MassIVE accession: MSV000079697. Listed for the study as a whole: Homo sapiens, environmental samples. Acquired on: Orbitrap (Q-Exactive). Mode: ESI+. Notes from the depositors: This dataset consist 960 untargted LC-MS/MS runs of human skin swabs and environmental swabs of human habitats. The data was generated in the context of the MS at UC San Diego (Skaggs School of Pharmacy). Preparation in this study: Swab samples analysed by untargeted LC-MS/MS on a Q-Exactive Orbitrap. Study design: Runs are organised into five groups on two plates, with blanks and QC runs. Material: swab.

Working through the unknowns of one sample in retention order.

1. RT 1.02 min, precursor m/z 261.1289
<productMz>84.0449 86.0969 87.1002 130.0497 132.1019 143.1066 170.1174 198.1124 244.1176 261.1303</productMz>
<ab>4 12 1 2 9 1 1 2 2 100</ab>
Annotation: By mass alone: 86.0969 C5H12N+, 84.0449 C4H6NO+. Often a marker: 86.0969 (leucine or isoleucine immonium), 84.0449 (glutamate or glutamine fragment); isomers are possible.

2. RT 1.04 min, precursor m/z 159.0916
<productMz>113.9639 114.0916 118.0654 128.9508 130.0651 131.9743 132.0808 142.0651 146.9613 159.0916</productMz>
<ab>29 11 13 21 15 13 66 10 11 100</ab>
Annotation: C10H11N2+; most likely C10H10N2 as [M+H]+. No structure assigned.

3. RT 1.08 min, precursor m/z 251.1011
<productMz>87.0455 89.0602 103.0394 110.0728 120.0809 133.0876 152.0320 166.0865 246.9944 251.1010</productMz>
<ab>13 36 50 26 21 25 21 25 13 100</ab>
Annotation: Ion formula probably C10H16N2NaO4+. This scan alone may not settle the call.
Possible structures for C10H16N2O4 [M+Na]+ (probability): 3-(3,6-dioxo-5-propan-2-ylpiperazin-2-yl)propanoic acid, CC(C)C1NC(=O)C(CCC(=O)O)NC1=O: 0.23; none of these: 0.77

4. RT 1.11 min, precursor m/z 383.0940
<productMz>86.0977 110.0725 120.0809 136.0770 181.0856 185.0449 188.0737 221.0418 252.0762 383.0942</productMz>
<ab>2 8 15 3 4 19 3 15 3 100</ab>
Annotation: Losses from the precursor: C6H10O5 to 221.0418. By mass alone: 120.0809 C8H10N+. Often a marker: 120.0809 (phenylalanine immonium); isomers are possible.

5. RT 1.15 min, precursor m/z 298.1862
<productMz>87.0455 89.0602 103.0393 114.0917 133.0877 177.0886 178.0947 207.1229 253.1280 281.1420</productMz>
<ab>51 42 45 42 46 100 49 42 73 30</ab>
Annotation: Ion formula C12H28NO7+; adduct and structure open. This scan alone may not settle the call.

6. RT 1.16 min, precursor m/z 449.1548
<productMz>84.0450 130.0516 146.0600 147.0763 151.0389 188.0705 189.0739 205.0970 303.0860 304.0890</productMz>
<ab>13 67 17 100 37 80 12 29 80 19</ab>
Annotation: C21H25N2O9+; most likely C21H24N2O9 as [M+H]+. No structure assigned.
Possible structures for C21H24N2O9 [M+H]+ (probability): NC(=O)CCC(NCc1c(O)cc(O)c2c1OC(c1ccc(O)c(O)c1)C(O)C2)C(=O)O (in silico): 0.15; none of these: 0.85

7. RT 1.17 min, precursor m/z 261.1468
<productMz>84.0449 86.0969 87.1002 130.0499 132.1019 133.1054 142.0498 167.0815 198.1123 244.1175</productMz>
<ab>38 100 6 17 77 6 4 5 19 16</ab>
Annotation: Tentatively gamma-Glutamylleucine, CC(C)CC(NC(=O)CCC(N)C(=O)O)C(=O)O or a related isomer (C11H20N2O5, [M+H]+).
Possible structures for C11H20N2O5 [M+H]+ (probability): gamma-Glutamylleucine, CC(C)CC(NC(=O)CCC(N)C(=O)O)C(=O)O: 0.38; gamma-Glu-Ile, CCC(C)C(NC(=O)CCC(N)C(=O)O)C(=O)O: 0.11; 2-[[(4S)-4-amino-4-carboxybutanoyl]amino]hexanoic acid, CCCCC(NC(=O)CCC(N)C(=O)O)C(=O)O: 0.03; none of these: 0.48

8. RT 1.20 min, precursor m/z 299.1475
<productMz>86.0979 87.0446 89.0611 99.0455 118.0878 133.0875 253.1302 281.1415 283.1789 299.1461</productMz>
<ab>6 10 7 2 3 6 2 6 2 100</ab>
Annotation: By mass alone: 87.0446 C4H7O2+.
